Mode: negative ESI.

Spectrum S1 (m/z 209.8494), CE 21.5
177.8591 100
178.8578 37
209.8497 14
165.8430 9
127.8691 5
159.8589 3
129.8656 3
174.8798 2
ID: Likely inorganic or metal-containing ion. Observed at 2005 s.

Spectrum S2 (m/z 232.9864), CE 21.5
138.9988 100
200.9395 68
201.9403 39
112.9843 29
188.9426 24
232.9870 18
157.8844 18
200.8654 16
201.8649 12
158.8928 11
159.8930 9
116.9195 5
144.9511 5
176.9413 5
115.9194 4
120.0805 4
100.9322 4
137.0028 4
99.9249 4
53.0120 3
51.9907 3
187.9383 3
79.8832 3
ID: Likely inorganic or metal-containing ion. The spectrum may be mixed. Observed at 2005 s.

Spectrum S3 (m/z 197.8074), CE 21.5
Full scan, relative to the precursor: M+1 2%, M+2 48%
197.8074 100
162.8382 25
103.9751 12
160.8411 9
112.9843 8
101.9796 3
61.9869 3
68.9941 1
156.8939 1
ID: Likely inorganic or metal-containing ion. Observed at 2006 s.

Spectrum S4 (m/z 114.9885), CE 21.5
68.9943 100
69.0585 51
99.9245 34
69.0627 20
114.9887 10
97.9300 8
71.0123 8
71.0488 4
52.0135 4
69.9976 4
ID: Likely inorganic or metal-containing ion. A better scan would help confirm this. The spectrum may be mixed. Observed at 2006 s.

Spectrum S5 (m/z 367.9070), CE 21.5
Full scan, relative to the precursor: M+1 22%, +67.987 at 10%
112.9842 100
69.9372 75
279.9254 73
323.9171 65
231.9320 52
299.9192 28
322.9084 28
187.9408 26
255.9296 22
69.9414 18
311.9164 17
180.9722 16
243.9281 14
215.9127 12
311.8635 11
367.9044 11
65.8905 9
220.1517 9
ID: Likely inorganic or metal-containing ion. Observed at 2006 s.

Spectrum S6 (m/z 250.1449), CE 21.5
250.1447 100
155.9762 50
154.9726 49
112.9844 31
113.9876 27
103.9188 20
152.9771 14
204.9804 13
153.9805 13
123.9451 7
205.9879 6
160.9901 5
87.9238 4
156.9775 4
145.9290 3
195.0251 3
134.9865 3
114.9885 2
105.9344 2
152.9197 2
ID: Likely inorganic or metal-containing ion. The spectrum may be mixed. Observed at 2007 s.

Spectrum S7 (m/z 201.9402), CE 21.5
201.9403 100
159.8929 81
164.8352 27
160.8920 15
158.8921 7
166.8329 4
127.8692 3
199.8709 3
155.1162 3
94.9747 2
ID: Likely inorganic or metal-containing ion. The spectrum may be mixed. Observed at 2008 s.

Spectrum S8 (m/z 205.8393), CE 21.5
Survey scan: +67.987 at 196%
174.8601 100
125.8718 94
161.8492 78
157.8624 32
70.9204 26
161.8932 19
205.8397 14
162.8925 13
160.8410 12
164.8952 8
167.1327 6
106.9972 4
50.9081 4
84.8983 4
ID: Likely inorganic or metal-containing ion. Observed at 2008 s.

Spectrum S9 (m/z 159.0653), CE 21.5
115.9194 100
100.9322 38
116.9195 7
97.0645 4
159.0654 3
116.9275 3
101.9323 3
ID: Likely inorganic or metal-containing ion. The spectrum may be mixed. Observed at 2009 s.

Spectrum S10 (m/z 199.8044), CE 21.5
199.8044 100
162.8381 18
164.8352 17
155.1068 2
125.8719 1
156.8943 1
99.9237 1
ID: Likely inorganic or metal-containing ion. A better scan would help confirm this. Observed at 2009 s.

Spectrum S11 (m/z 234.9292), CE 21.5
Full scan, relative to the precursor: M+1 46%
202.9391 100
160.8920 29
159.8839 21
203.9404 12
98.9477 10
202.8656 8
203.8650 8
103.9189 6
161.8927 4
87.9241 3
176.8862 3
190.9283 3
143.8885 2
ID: Likely inorganic or metal-containing ion. Observed at 2010 s.

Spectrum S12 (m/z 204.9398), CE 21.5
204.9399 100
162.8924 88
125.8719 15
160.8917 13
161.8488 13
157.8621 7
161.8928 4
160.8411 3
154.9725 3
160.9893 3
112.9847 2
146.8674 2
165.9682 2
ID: Likely inorganic or metal-containing ion. Observed at 2010 s.

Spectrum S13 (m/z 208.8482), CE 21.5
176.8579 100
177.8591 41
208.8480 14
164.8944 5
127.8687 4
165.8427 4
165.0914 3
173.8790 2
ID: Likely inorganic or metal-containing ion. Observed at 2010 s.

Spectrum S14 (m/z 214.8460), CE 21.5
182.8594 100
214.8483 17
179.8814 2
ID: Likely inorganic or metal-containing ion. A better scan would help confirm this. The spectrum may be mixed. Observed at 2011 s.

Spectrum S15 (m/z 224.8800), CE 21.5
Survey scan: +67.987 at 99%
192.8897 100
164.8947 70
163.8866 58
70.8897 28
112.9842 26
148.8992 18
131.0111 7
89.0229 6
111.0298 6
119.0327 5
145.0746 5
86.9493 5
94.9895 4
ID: Likely inorganic or metal-containing ion. Observed at 2012 s.

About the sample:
Source: Solanum lycopersicum
Mass spectrometer: Thermo Q Exactive Plus Orbitrap
Preparation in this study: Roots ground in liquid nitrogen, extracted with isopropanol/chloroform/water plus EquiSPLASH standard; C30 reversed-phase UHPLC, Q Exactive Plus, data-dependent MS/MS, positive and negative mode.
Sample metadata: strain: Moneymaker; treatment: control (no waterlogging); method: C30 reversed phase, negative mode; material: roots; extract: isopropanol/chloroform/methanol lipid extraction
Project: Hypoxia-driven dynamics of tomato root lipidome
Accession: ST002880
